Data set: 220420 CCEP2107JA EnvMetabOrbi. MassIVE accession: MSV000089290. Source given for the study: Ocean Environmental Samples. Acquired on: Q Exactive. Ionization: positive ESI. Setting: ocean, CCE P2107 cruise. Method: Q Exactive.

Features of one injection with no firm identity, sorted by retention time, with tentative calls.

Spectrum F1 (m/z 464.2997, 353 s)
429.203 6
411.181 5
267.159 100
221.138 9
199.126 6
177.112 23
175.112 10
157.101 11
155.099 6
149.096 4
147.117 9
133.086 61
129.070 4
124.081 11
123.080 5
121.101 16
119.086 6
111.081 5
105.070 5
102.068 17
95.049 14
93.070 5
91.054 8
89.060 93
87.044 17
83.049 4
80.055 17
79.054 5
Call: By mass alone: 157.101 C12H13+, 147.117 C11H15+, 123.080 C8H11O+, 121.101 C9H13+, 119.086 C9H11+, 111.081 C7H11O+, 105.070 C8H9+, 95.049 C6H7O+, 91.054 C7H7+, 89.060 C4H9O2+, 87.044 C4H7O2+. Formula candidates: C26H42NO6+ 0.24.

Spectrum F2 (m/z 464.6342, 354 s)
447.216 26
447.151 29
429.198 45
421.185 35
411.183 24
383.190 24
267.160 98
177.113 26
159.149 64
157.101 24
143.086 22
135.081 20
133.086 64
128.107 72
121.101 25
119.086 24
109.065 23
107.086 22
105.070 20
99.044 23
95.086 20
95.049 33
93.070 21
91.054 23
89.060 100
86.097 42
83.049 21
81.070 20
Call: By mass alone: 159.149 C8H19N2O+, 157.101 C12H13+, 143.086 C11H11+, 135.081 C9H11O+, 128.107 C7H14NO+, 121.101 C9H13+, 119.086 C9H11+, 109.065 C7H9O+, 107.086 C8H11+, 105.070 C8H9+, 99.044 C5H7O2+, 95.086 C7H11+, 95.049 C6H7O+, 93.070 C7H9+, 91.054 C7H7+, 89.060 C4H9O2+, 86.097 C5H12N+, 83.049 C5H7O+, 81.070 C6H9+.

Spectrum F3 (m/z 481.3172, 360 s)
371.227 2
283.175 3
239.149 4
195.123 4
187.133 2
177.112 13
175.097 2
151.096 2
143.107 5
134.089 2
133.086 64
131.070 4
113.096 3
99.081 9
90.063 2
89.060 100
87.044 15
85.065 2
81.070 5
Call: By mass alone: 99.081 C6H11O+, 89.060 C4H9O2+, 87.044 C4H7O2+, 81.070 C6H9+. Formula candidates: C27H45O7+ 0.22.

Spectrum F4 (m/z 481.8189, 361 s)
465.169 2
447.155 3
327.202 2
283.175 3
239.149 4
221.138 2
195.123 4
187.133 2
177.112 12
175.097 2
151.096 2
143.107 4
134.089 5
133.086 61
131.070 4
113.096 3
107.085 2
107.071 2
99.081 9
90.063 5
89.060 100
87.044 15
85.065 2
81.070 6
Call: By mass alone: 99.081 C6H11O+, 89.060 C4H9O2+, 87.044 C4H7O2+, 81.070 C6H9+.

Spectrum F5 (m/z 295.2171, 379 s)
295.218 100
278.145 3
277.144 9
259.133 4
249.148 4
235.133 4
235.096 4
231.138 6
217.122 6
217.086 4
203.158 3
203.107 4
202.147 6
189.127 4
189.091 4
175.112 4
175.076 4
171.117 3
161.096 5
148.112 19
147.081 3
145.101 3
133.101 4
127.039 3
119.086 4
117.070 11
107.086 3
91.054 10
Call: The ion is C20H27N2+.

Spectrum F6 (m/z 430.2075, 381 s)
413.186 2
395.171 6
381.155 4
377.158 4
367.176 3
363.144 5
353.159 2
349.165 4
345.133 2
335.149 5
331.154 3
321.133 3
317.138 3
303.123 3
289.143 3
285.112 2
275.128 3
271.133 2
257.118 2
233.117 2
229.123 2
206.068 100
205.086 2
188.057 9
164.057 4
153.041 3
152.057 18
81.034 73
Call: The ion is C20H32NO9+. A better scan would help confirm this.

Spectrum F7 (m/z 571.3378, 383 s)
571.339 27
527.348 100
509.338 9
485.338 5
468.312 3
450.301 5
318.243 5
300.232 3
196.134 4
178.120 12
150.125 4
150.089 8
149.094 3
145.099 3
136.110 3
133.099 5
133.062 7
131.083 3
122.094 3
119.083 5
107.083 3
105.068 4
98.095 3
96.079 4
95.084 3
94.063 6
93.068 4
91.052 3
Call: C32H47N2O7+; most likely C32H46N2O7 as [M+H]+. No structure assigned.
Assigned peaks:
m/z 571.339 precursor
m/z 527.348 C31H47N2O5+ loss of CO2
m/z 509.338 C31H45N2O4+ loss of CH2O3
m/z 485.338 C29H45N2O4+ loss of C3H2O3
m/z 450.301 C29H40NO3+
m/z 318.243 C20H32NO2+
m/z 196.134 C11H18NO2+

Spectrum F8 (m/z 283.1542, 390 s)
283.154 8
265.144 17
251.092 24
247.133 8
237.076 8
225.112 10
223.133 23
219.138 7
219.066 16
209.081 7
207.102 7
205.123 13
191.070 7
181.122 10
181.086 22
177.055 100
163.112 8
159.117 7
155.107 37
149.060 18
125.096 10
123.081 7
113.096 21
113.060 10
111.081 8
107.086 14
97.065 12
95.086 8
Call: C15H23O5+; most likely C15H22O5 as [M+H]+. No structure assigned.
Assigned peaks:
m/z 283.154 precursor
m/z 265.144 C15H21O4+ loss of H2O
m/z 247.133 C15H19O3+ loss of 2 H2O
m/z 225.112 C12H17O4+ loss of C3H6O
m/z 223.133 C13H19O3+ loss of C2H4O2
m/z 219.138 C14H19O2+ loss of CH2O2 + H2O
m/z 209.081 C11H13O4+ loss of C4H10O
m/z 207.102 C12H15O3+ loss of C3H8O2
m/z 205.123 C13H17O2+ loss of C2H6O3
m/z 181.122 C11H17O2+
m/z 181.086 C10H13O3+
m/z 163.112 C11H15O+
m/z 159.117 C12H15+
m/z 155.107 C9H15O2+
m/z 149.060 C9H9O2+
m/z 125.096 C8H13O+
m/z 123.081 C8H11O+
m/z 113.096 C7H13O+
m/z 113.060 C6H9O2+
m/z 111.081 C7H11O+
m/z 107.086 C8H11+
m/z 97.065 C6H9O+
m/z 95.086 C7H11+

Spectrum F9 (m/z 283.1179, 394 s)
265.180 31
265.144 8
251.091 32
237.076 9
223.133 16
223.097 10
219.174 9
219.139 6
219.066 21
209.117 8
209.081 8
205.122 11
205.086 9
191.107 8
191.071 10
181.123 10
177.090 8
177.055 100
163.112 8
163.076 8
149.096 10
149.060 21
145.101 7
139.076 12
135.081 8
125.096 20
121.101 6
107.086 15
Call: C14H19O6+; most likely C14H18O6 as [M+H]+. No structure assigned.
Assigned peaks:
m/z 251.091 C13H15O5+ loss of CH4O
m/z 237.076 C12H13O5+ loss of C2H6O
m/z 223.097 C12H15O4+ loss of C2H4O2
m/z 219.066 C12H11O4+ loss of C2H8O2
m/z 209.117 C12H17O3+ loss of C2H2O3
m/z 209.081 C11H13O4+ loss of C3H6O2
m/z 205.122 C13H17O2+ loss of CH2O4
m/z 205.086 C12H13O3+ loss of C2H6O3
m/z 191.107 C12H15O2+ loss of C2H4O4
m/z 191.071 C11H11O3+ loss of C3H8O3
m/z 181.123 C11H17O2+
m/z 177.055 C10H9O3+
m/z 163.112 C11H15O+
m/z 163.076 C10H11O2+
m/z 149.096 C10H13O+
m/z 149.060 C9H9O2+
m/z 145.101 C11H13+
m/z 139.076 C8H11O2+
m/z 135.081 C9H11O+
m/z 125.096 C8H13O+
m/z 121.101 C9H13+
m/z 107.086 C8H11+

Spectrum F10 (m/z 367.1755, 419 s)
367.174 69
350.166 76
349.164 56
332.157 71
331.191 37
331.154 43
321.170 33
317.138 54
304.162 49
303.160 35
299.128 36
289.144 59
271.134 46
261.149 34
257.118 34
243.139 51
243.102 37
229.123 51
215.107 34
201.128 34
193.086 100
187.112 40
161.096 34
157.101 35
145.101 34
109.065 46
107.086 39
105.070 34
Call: C19H27O7+; most likely C19H26O7 as [M+H]+. No structure assigned.
Assigned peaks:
m/z 367.174 precursor
m/z 349.164 C19H25O6+ loss of H2O
m/z 331.154 C19H23O5+ loss of 2 H2O
m/z 321.170 C18H25O5+ loss of CH2O2
m/z 317.138 C18H21O5+ loss of CH6O2
m/z 303.160 C18H23O4+ loss of CH2O2 + H2O
m/z 299.128 C18H19O4+ loss of CH8O3
m/z 289.144 C17H21O4+ loss of C2H6O3
m/z 271.134 C17H19O3+ loss of C2H8O4
m/z 261.149 C16H21O3+
m/z 257.118 C16H17O3+
m/z 243.139 C16H19O2+
m/z 229.123 C15H17O2+
m/z 215.107 C14H15O2+
m/z 201.128 C14H17O+
m/z 193.086 C11H13O3+
m/z 187.112 C13H15O+
m/z 161.096 C11H13O+
m/z 157.101 C12H13+
m/z 145.101 C11H13+
m/z 109.065 C7H9O+
m/z 107.086 C8H11+
m/z 105.070 C8H9+

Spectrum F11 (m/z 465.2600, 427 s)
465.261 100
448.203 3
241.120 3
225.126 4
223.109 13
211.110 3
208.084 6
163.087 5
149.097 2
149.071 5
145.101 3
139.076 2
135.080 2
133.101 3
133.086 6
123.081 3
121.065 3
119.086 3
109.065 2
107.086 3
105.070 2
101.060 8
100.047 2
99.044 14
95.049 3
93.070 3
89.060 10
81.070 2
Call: Tentative composition C24H37N2O7+. Another ion of the same compound would help confirm this.
Assigned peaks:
m/z 465.261 precursor
m/z 223.109 C11H15N2O3+
m/z 208.084 C10H12N2O3+•
m/z 163.087 C9H11N2O+
m/z 149.097 C10H13O+
m/z 149.071 C8H9N2O+
m/z 145.101 C11H13+
m/z 139.076 C8H11O2+
m/z 135.080 C9H11O+
m/z 123.081 C8H11O+
m/z 121.065 C8H9O+
m/z 119.086 C9H11+
m/z 109.065 C7H9O+
m/z 107.086 C8H11+
m/z 105.070 C8H9+
m/z 101.060 C5H9O2+
m/z 99.044 C5H7O2+
m/z 95.049 C6H7O+
m/z 93.070 C7H9+
m/z 81.070 C6H9+

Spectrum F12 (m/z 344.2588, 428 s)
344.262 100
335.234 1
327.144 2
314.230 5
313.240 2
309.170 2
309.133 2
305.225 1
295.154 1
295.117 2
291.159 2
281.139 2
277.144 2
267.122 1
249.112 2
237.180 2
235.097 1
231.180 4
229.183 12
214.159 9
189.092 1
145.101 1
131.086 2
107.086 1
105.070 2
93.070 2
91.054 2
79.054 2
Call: By mass alone: 145.101 C11H13+, 131.086 C10H11+, 107.086 C8H11+, 105.070 C8H9+, 93.070 C7H9+, 91.054 C7H7+, 79.054 C6H7+.

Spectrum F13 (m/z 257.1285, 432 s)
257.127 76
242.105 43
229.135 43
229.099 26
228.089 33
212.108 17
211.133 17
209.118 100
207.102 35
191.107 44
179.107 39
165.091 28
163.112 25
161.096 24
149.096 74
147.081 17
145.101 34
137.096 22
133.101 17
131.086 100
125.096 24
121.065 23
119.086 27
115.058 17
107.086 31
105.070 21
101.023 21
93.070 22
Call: Tentative composition C15H17N2O2+.
Assigned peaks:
m/z 257.127 precursor
m/z 242.105 C14H14N2O2+•
m/z 229.135 C14H17N2O+ loss of CO
m/z 228.089 C13H12N2O2+•
m/z 212.108 C14H14NO+ loss of CH3NO
m/z 191.107 C12H15O2+ loss of C3H2N2
m/z 179.107 C11H15O2+ loss of C4H2N2
m/z 165.091 C10H13O2+ loss of C5H4N2
m/z 163.112 C11H15O+ loss of C4H2N2O
m/z 161.096 C11H13O+ loss of C4H4N2O
m/z 149.096 C10H13O+
m/z 147.081 C10H11O+
m/z 145.101 C11H13+
m/z 137.096 C9H13O+
m/z 131.086 C10H11+
m/z 125.096 C8H13O+
m/z 121.065 C8H9O+
m/z 119.086 C9H11+
m/z 107.086 C8H11+
m/z 105.070 C8H9+
m/z 93.070 C7H9+

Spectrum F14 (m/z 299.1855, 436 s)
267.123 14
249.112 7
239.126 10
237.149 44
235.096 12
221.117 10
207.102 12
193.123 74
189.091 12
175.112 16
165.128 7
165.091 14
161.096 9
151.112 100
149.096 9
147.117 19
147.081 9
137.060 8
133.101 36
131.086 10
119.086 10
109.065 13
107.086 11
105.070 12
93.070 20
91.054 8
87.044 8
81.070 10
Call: [M+H]+ of C16H26O5; a weak lead is CCC=CCC1C(=O)CCC1CC(=O)OCCOCCO or something close to it.
Assigned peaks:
m/z 237.149 C14H21O3+ loss of C2H6O2
m/z 221.117 C13H17O3+ loss of C3H10O2
m/z 193.123 C12H17O2+
m/z 165.128 C11H17O+
m/z 165.091 C10H13O2+
m/z 161.096 C11H13O+
m/z 151.112 C10H15O+
m/z 149.096 C10H13O+
m/z 147.117 C11H15+
m/z 147.081 C10H11O+
m/z 137.060 C8H9O2+
m/z 131.086 C10H11+
m/z 119.086 C9H11+
m/z 109.065 C7H9O+
m/z 107.086 C8H11+
m/z 105.070 C8H9+
m/z 93.070 C7H9+
m/z 91.054 C7H7+
m/z 87.044 C4H7O2+
m/z 81.070 C6H9+
Ranked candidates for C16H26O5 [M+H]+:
CCC=CCC1C(=O)CCC1CC(=O)OCCOCCO, p=0.44
other, p=0.56

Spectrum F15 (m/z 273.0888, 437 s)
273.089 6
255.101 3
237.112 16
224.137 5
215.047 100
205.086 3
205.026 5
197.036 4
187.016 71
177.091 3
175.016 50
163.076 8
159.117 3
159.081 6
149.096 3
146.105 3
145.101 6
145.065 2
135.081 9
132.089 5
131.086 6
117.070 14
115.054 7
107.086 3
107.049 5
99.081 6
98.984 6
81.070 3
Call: Tentative composition C12H18O5P+.
Assigned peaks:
m/z 273.089 precursor
m/z 215.047 C9H12O4P+ loss of C3H6O
m/z 205.026 C7H10O5P+ loss of C5H8
m/z 187.016 C7H8O4P+ loss of C5H10O
m/z 175.016 C6H8O4P+ loss of C6H10O
m/z 163.076 C10H11O2+
m/z 159.081 C11H11O+
m/z 145.101 C11H13+
m/z 135.081 C9H11O+
m/z 131.086 C10H11+
m/z 117.070 C9H9+
m/z 115.054 C9H7+
m/z 107.049 C7H7O+
m/z 99.081 C6H11O+
m/z 98.984 H4O4P+

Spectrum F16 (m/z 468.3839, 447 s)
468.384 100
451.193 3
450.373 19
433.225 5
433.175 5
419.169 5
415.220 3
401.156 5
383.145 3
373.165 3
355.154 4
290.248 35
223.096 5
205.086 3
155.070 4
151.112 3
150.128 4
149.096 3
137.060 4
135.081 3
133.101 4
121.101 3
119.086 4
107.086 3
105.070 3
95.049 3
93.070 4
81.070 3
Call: Tentative composition C31H50NO2+.
Assigned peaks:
m/z 468.384 precursor
m/z 450.373 C31H48NO+ loss of H2O
m/z 290.248 C19H32NO+
m/z 151.112 C10H15O+
m/z 150.128 C10H16N+
m/z 149.096 C10H13O+
m/z 137.060 C8H9O2+
m/z 135.081 C9H11O+
m/z 121.101 C9H13+
m/z 119.086 C9H11+
m/z 107.086 C8H11+
m/z 105.070 C8H9+
m/z 95.049 C6H7O+
m/z 93.070 C7H9+
m/z 81.070 C6H9+

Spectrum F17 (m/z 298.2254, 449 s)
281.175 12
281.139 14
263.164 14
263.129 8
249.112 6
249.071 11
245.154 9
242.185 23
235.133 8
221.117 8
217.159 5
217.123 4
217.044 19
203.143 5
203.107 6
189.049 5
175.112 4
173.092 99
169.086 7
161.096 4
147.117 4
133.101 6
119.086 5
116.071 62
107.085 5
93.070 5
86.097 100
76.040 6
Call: By mass alone: 86.097 C5H12N+, 76.040 C2H6NO2+.

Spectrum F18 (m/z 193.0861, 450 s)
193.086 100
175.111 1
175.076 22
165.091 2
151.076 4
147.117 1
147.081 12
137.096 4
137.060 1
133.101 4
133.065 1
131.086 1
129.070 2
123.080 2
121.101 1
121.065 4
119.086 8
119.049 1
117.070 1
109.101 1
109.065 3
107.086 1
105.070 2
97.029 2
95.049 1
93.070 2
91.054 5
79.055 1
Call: The ion is C11H13O3+. A better scan would help confirm this.
Assigned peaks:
m/z 193.086 precursor
m/z 175.076 C11H11O2+ loss of H2O
m/z 165.091 C10H13O2+ loss of CO
m/z 151.076 C9H11O2+ loss of C2H2O
m/z 147.081 C10H11O+ loss of CH2O2
m/z 137.096 C9H13O+ loss of C2O2
m/z 133.065 C9H9O+ loss of C2H4O2
m/z 129.070 C10H9+ loss of CH2O2 + H2O
m/z 123.080 C8H11O+ loss of C3H2O2
m/z 121.101 C9H13+ loss of C2O3
m/z 121.065 C8H9O+ loss of C3H4O2
m/z 119.086 C9H11+ loss of C2H2O3
m/z 119.049 C8H7O+ loss of C3H6O2
m/z 109.065 C7H9O+ loss of C4H4O2
m/z 107.086 C8H11+ loss of C3H2O3
m/z 105.070 C8H9+ loss of C3H4O3
m/z 97.029 C5H5O2+ loss of C6H8O
m/z 93.070 C7H9+
m/z 91.054 C7H7+

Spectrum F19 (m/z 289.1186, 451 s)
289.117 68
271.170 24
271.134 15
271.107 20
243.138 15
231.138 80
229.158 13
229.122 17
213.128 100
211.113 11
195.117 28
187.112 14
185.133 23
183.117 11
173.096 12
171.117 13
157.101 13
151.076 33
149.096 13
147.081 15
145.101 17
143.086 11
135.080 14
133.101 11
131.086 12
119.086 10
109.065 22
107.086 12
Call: C15H17N2O4+; most likely C15H16N2O4 as [M+H]+. No structure assigned.
